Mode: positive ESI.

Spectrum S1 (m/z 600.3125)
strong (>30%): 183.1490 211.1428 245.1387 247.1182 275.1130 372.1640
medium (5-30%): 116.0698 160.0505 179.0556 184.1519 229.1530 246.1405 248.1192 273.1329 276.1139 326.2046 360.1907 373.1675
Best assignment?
Assigned ions: 229.1530 C11H21N2O3+, 183.1490 C10H19N2O+, 160.0505 C8H6N3O+. Best ion formula, uncertain: C29H42N7O7+. RT = 264 s

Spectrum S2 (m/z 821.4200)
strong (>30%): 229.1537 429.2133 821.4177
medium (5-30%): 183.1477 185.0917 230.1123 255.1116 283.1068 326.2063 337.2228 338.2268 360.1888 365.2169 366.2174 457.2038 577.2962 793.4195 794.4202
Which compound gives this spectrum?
Losses from the precursor: CO to 793.4195. Likely formula C41H56N8O10 ([M+H]+, ion C41H57N8O10+). This scan alone may not settle the call. RT = 264 s

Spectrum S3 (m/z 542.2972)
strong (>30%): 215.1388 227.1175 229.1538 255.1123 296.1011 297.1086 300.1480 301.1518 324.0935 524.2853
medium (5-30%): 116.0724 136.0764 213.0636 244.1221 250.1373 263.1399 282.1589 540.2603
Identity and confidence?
Losses from the precursor: H2O to 524.2853. Low-mass fragments fit 116.0724 C5H10NO2+. Formula: undetermined. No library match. RT = 264 s

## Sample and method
Source given for the study: environmental samples
Mass spectrometer: maXis
Preparation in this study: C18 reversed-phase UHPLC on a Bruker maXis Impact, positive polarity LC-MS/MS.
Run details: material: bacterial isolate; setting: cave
Title: Cave Bacteria Metabolic Profiling
